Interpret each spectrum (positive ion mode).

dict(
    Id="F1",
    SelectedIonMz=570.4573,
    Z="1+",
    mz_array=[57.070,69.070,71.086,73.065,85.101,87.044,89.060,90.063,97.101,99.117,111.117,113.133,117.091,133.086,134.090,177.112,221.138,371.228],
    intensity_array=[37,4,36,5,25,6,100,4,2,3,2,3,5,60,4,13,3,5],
    ann=["C4H9+","","C5H11+","C4H9O+","C6H13+","C4H7O2+","C4H9O2+","","","","","","C6H13O2+","C6H13O3+","","C8H17O4+","","C16H35O9+"]
)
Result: Tentatively CCCCCCCCCCCCCOCCOCCOCCOCCOCCOCCOCCOCCO or a related isomer (C29H60O9, [M+NH4]+). Confidence 0.52. Retention time: 6.0 min.
Ranked candidates for C29H60O9 [M+NH4]+: CCCCCCCCCCCCCOCCOCCOCCOCCOCCOCCOCCOCCO, p=0.41; CC(C)CCCCCCCCCCOCCOCCOCCOCCOCCOCCOCCOCCO, p=0.10; something else, p=0.49

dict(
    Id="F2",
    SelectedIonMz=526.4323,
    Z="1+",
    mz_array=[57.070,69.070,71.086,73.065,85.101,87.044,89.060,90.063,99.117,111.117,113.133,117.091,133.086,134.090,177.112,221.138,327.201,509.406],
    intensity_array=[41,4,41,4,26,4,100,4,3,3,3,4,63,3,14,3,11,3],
    ann=["C4H9+","C5H9+","C5H11+","","C6H13+","","","","","","","","","","","","C14H31O8+",""]
)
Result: Tentatively CCCCCCCCCCCCCOCCOCCOCCOCCOCCOCCOCCO or a related isomer (C27H56O8, [M+NH4]+). Confidence 0.69. Retention time: 6.1 min.
Ranked candidates for C27H56O8 [M+NH4]+: CCCCCCCCCCCCCOCCOCCOCCOCCOCCOCCOCCO, p=0.69; CC(C)CCCCCCCCCCOCCOCCOCCOCCOCCOCCOCCO, p=0.04; something else, p=0.27

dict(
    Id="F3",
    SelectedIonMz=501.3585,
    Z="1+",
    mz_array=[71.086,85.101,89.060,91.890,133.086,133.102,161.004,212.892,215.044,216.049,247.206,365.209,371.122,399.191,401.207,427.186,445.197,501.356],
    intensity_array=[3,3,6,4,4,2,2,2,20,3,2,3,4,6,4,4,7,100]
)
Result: Best ion formula, uncertain: C31H49O5+. This scan alone may not settle the call. Retention time: 6.1 min.

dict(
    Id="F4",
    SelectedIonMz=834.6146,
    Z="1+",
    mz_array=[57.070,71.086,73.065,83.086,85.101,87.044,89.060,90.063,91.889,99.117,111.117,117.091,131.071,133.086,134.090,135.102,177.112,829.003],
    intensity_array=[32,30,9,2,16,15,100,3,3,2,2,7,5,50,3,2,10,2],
    ann=["C4H9+","C5H11+","C4H9O+","","C6H13+","C4H7O2+","C4H9O2+","","","","","C6H13O2+","C6H11O3+","C6H13O3+","","","C8H17O4+",""]
)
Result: Likely formula C41H84O15 ([M+NH4]+, ion C41H88NO15+). Confidence 0.82. Retention time: 6.1 min.
Ranked candidates for C41H84O15 [M+NH4]+: CCCCCCCCCCCCCOCCOCCOCCOCCOCCOCCOCCOCCOCCOCCOCCOCCOCCOCCO, p=0.28; CC(C)CCCCCCCCCCOCCOCCOCCOCCOCCOCCOCCOCCOCCOCCOCCOCCOCCOCCO, p=0.06; something else, p=0.66

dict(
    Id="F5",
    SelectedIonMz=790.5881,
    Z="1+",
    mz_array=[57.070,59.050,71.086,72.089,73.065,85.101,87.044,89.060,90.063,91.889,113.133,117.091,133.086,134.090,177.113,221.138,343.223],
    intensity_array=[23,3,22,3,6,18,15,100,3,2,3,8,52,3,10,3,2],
    ann=["C4H9+","","C5H11+","","C4H9O+","C6H13+","C4H7O2+","C4H9O2+","","","","C6H13O2+","C6H13O3+","","C8H17O4+","",""]
)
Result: Likely formula C39H80O14 ([M+NH4]+, ion C39H84NO14+). Likely class: Organooxygen compounds. Confidence 0.88. Retention time: 6.1 min.
Ranked candidates for C39H80O14 [M+NH4]+: CCCCCCCCCCCCCOCCOCCOCCOCCOCCOCCOCCOCCOCCOCCOCCOCCOCCO, p=0.26; CC(C)CCCCCCCCCCOCCOCCOCCOCCOCCOCCOCCOCCOCCOCCOCCOCCOCCO, p=0.05; something else, p=0.69

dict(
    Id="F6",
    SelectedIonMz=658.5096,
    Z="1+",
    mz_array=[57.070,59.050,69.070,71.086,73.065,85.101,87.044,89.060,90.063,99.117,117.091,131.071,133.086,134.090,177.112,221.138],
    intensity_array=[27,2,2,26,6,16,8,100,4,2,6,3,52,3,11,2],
    ann=["C4H9+","","","C5H11+","C4H9O+","C6H13+","C4H7O2+","C4H9O2+","","","C6H13O2+","","C6H13O3+","","C8H17O4+",""]
)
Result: Tentatively C13-Alcohol-10-ethoxylate, CCCCCCCCCCCCCOCCOCCOCCOCCOCCOCCOCCOCCOCCOCCO or a related isomer (C33H68O11, [M+NH4]+). Confidence 0.53. Retention time: 6.2 min.
Ranked candidates for C33H68O11 [M+NH4]+: C13-Alcohol-10-ethoxylate, CCCCCCCCCCCCCOCCOCCOCCOCCOCCOCCOCCOCCOCCOCCO, p=0.38; CC(C)CCCCCCCCCCOCCOCCOCCOCCOCCOCCOCCOCCOCCOCCO, p=0.04; something else, p=0.58

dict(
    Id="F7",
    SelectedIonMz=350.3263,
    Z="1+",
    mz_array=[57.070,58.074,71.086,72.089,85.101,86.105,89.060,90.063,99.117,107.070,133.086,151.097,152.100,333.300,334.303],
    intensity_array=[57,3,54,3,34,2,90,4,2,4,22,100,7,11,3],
    ann=["C4H9+","","C5H11+","","C6H13+","","","","","C4H11O3+","","C6H15O4+","","C19H41O4+",""]
)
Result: Tentatively 2-[2-(2-tridecoxyethoxy)ethoxy]ethanol, CCCCCCCCCCCCCOCCOCCOCCO or a related isomer (C19H40O4, [M+NH4]+). Confidence 0.59. Retention time: 6.2 min.
Ranked candidates for C19H40O4 [M+NH4]+: 2-[2-(2-tridecoxyethoxy)ethoxy]ethanol, CCCCCCCCCCCCCOCCOCCOCCO, p=0.59; 2-[2-[2-(11-methyldodecoxy)ethoxy]ethoxy]ethanol, CC(C)CCCCCCCCCCOCCOCCOCCO, p=0.07; something else, p=0.34

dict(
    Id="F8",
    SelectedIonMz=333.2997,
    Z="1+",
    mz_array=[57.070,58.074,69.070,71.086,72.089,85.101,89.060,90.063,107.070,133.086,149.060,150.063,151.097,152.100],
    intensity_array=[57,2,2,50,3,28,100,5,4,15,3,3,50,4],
    ann=["C4H9+","","","C5H11+","","C6H13+","","","C4H11O3+","","","","C6H15O4+",""]
)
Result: Tentatively 2-[2-(2-tridecoxyethoxy)ethoxy]ethanol, CCCCCCCCCCCCCOCCOCCOCCO or a related isomer (C19H40O4, [M+H]+). Confidence 0.65. Retention time: 6.2 min.
Ranked candidates for C19H40O4 [M+H]+: 2-[2-(2-tridecoxyethoxy)ethoxy]ethanol, CCCCCCCCCCCCCOCCOCCOCCO, p=0.65; 2-[2-[2-(11-methyldodecoxy)ethoxy]ethoxy]ethanol, CC(C)CCCCCCCCCCOCCOCCOCCO, p=0.04; something else, p=0.31

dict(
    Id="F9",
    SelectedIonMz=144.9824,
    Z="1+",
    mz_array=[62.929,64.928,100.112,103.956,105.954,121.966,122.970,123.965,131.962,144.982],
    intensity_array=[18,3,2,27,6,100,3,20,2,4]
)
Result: Likely inorganic or metal-containing ion. Confidence 0.80. Retention time: 6.2 min.

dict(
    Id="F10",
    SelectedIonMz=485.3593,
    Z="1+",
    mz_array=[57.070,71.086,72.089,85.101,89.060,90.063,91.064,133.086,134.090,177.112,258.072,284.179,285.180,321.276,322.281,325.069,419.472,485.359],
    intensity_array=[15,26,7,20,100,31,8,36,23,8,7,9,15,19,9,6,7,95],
    ann=["C4H9+","C5H11+","","C6H13+","","","","","","","","","","C19H38NaO2+","","","","C29H50NaO4+ (precursor)"]
)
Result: Likely formula C29H50O4 ([M+Na]+, ion C29H50NaO4+). This ion alone may not settle the call. Confidence 0.83. Retention time: 6.3 min.

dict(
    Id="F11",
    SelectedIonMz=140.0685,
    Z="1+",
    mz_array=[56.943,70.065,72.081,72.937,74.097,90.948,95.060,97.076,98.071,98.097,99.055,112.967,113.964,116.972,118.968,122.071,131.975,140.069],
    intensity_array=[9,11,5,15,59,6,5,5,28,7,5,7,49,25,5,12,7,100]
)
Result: Low-mass fragments fit 99.055 C4H7N2O+, 98.071 C4H8N3+, 95.060 C5H7N2+, 72.081 C4H10N+, 70.065 C4H8N+. No confident formula. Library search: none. Retention time: 6.3 min.

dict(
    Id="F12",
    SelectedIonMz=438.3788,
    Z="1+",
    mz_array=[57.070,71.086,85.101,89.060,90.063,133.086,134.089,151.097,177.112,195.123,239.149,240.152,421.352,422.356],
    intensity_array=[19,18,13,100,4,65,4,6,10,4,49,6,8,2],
    ann=["C4H9+","C5H11+","C6H13+","","","","","C6H15O4+","","","C10H23O6+","","C23H49O6+",""]
)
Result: Likely formula C23H48O6 ([M+NH4]+, ion C23H52NO6+). Likely class: Organooxygen compounds. Confidence 0.89. Retention time: 6.3 min.
Ranked candidates for C23H48O6 [M+NH4]+: 2-[2-[2-[2-(2-tridecoxyethoxy)ethoxy]ethoxy]ethoxy]ethanol, CCCCCCCCCCCCCOCCOCCOCCOCCOCCO, p=0.13; CCCCCCCCCCCC(C)OCCOCCOCCOCCOCCO (in silico), p=0.08; CCCCCCCC(CCCCC)OCCOCCOCCOCCOCCO, p=0.03; something else, p=0.76

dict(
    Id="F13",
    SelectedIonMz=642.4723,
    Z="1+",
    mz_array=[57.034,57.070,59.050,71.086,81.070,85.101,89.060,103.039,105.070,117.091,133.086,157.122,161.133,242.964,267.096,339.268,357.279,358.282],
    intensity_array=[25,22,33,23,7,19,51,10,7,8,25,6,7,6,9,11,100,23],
    ann=["C3H5O+","C4H9+","C3H7O+","C5H11+","C6H9+","C6H13+","","C4H7O3+","C8H9+","C6H13O2+","","C9H17O2+","C12H17+","","","C24H35O+","C24H37O2+",""]
)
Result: Best ion formula, uncertain: C39H64NO6+. Confidence 0.61. Retention time: 6.3 min.
Ranked candidates for C39H60O6 [M+NH4]+: CCCCCCCCCCCC(=O)OC(OC(=O)CCCCCCCCCCC)C(C)(c1ccc(O)cc1)c1ccc(O)cc1, p=0.10; something else, p=0.90

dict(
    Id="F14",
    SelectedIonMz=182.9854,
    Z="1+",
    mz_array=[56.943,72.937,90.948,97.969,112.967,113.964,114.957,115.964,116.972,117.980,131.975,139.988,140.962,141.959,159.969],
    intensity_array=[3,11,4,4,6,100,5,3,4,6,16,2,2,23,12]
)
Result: Likely inorganic or metal-containing ion. Confidence 0.80. Retention time: 6.3 min.

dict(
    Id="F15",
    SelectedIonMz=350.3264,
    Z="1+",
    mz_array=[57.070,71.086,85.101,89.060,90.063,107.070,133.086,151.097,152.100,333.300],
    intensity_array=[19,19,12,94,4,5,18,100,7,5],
    ann=["C4H9+","C5H11+","C6H13+","","","C4H11O3+","","C6H15O4+","","C19H41O4+"]
)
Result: Tentatively 2-[2-(2-tridecoxyethoxy)ethoxy]ethanol, CCCCCCCCCCCCCOCCOCCOCCO or a related isomer (C19H40O4, [M+NH4]+). Confidence 0.59. Retention time: 6.4 min.
Ranked candidates for C19H40O4 [M+NH4]+: 2-[2-(2-tridecoxyethoxy)ethoxy]ethanol, CCCCCCCCCCCCCOCCOCCOCCO, p=0.59; 2-[2-[2-(11-methyldodecoxy)ethoxy]ethoxy]ethanol, CC(C)CCCCCCCCCCOCCOCCOCCO, p=0.07; something else, p=0.34

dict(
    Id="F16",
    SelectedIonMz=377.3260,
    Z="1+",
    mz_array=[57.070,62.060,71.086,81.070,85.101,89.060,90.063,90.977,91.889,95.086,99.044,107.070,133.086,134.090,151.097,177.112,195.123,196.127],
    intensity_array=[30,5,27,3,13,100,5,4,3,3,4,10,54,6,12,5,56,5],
    ann=["C4H9+","","C5H11+","","C6H13+","","","","","","C5H7O2+","C4H11O3+","","","C6H15O4+","","C8H19O5+",""]
)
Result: Tentatively 2-[2-[2-(2-tridecoxyethoxy)ethoxy]ethoxy]ethanol, CCCCCCCCCCCCCOCCOCCOCCOCCO or a related isomer (C21H44O5, [M+H]+). Confidence 0.57. Retention time: 6.4 min.
Ranked candidates for C21H44O5 [M+H]+: 2-[2-[2-(2-tridecoxyethoxy)ethoxy]ethoxy]ethanol, CCCCCCCCCCCCCOCCOCCOCCOCCO, p=0.57; something else, p=0.43

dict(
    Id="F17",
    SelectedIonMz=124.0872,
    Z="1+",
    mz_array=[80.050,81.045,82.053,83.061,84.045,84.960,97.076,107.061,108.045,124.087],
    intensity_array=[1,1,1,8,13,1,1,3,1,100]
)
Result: Composition C6H10N3+; not identified further. Retention time: 6.4 min.

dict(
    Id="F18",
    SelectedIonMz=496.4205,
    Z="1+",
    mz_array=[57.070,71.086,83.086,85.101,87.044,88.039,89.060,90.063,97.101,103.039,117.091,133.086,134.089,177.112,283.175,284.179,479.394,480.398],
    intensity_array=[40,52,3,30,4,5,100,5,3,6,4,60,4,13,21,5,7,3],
    ann=["C4H9+","C5H11+","","C6H13+","C4H7O2+","","","","","C4H7O3+","","","","","C12H27O7+","","C26H55O7+",""]
)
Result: Tentatively 3,6,9,12,15,18-Hexaoxadotriacontan-1-ol, CCCCCCCCCCCCCCOCCOCCOCCOCCOCCOCCO or a related isomer (C26H54O7, [M+NH4]+). Confidence 0.57. Retention time: 6.4 min.
Ranked candidates for C26H54O7 [M+NH4]+: 3,6,9,12,15,18-Hexaoxadotriacontan-1-ol, CCCCCCCCCCCCCCOCCOCCOCCOCCOCCOCCO, p=0.57; something else, p=0.43

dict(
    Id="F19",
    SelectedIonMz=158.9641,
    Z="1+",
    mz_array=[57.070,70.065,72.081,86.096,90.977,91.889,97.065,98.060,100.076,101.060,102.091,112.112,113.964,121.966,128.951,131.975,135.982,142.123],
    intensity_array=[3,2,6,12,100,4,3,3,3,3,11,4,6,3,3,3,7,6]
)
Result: No confident formula. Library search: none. Retention time: 6.4 min.

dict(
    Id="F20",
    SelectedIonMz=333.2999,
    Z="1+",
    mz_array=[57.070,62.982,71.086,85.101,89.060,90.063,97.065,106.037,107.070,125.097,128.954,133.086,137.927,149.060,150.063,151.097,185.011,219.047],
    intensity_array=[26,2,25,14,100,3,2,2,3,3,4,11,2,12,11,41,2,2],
    ann=["C4H9+","","C5H11+","C6H13+","","","","","","","","","","","","C6H15O4+","",""]
)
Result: Tentatively 2-[2-(2-tridecoxyethoxy)ethoxy]ethanol, CCCCCCCCCCCCCOCCOCCOCCO or a related isomer (C19H40O4, [M+H]+). Confidence 0.63. Retention time: 6.4 min.
Ranked candidates for C19H40O4 [M+H]+: 2-[2-(2-tridecoxyethoxy)ethoxy]ethanol, CCCCCCCCCCCCCOCCOCCOCCO, p=0.63; 2-[2-[2-(11-methyldodecoxy)ethoxy]ethoxy]ethanol, CC(C)CCCCCCCCCCOCCOCCOCCO, p=0.04; something else, p=0.33

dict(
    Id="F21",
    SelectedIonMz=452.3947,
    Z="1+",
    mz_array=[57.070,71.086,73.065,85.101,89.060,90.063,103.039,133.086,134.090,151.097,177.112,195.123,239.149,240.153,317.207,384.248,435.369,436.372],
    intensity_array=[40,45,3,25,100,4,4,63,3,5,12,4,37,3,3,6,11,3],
    ann=["C4H9+","C5H11+","","C6H13+","","","","","","C6H15O4+","","","C10H23O6+","","","","C24H51O6+",""]
)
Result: Tentatively CCCCCCCCCCCCCCOCCOCCOCCOCCOCCO or a related isomer (C24H50O6, [M+NH4]+). Confidence 0.55. Retention time: 6.4 min.
Ranked candidates for C24H50O6 [M+NH4]+: CCCCCCCCCCCCCCOCCOCCOCCOCCOCCO, p=0.55; something else, p=0.45

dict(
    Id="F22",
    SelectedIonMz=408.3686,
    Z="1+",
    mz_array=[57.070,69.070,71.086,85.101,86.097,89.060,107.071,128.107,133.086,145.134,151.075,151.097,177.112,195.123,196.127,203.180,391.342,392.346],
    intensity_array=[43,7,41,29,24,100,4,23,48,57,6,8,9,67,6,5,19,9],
    ann=["C4H9+","C5H9+","C5H11+","C6H13+","","","C4H11O3+","","","","","C6H15O4+","","C8H19O5+","","C15H23+","C22H47O5+",""]
)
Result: Best ion formula, uncertain: C22H50NO5+. Confidence 0.75. Retention time: 6.4 min.

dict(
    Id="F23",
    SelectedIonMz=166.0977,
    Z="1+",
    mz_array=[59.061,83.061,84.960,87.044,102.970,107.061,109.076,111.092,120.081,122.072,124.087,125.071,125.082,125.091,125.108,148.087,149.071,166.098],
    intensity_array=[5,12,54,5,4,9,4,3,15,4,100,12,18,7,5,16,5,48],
    ann=["C2H7N2+","C4H7N2+","","","","C6H7N2+","","","","","C6H10N3+","C6H9N2O+","","","","C8H10N3+","C8H9N2O+","C8H12N3O+ (precursor)"]
)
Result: Likely formula C8H11N3O ([M+H]+, ion C8H12N3O+). Confidence 0.86. Retention time: 6.4 min.
Ranked candidates for C8H11N3O [M+H]+: N-(2,4-diaminophenyl)acetamide, CC(=O)Nc1ccc(N)cc1N, p=0.08; CC(=O)Nc1cnc(C)nc1C (in silico), p=0.05; N-(2,5-dimethylpyrimidin-4-yl)acetamide, CC(=O)Nc1nc(C)ncc1C (in silico), p=0.03; something else, p=0.84

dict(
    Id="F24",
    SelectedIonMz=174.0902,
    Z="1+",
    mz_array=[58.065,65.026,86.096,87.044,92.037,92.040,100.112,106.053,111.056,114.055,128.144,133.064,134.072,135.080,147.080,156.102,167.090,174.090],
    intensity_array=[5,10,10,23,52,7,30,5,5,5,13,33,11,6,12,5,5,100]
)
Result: Neutral losses: HCN to 147.080. Low-mass fragments fit 100.112 C6H14N+, 86.096 C5H12N+, 58.065 C3H8N+. No confident formula. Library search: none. Retention time: 6.5 min.

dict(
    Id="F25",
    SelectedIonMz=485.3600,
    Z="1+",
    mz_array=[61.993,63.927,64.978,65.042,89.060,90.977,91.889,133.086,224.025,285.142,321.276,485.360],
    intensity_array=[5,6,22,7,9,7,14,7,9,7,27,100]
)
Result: Composition C29H50NaO4+; not identified further. This ion alone may not settle the call. Retention time: 6.5 min.

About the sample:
Sample origin: Homo sapiens
MS platform: Q Exactive
Study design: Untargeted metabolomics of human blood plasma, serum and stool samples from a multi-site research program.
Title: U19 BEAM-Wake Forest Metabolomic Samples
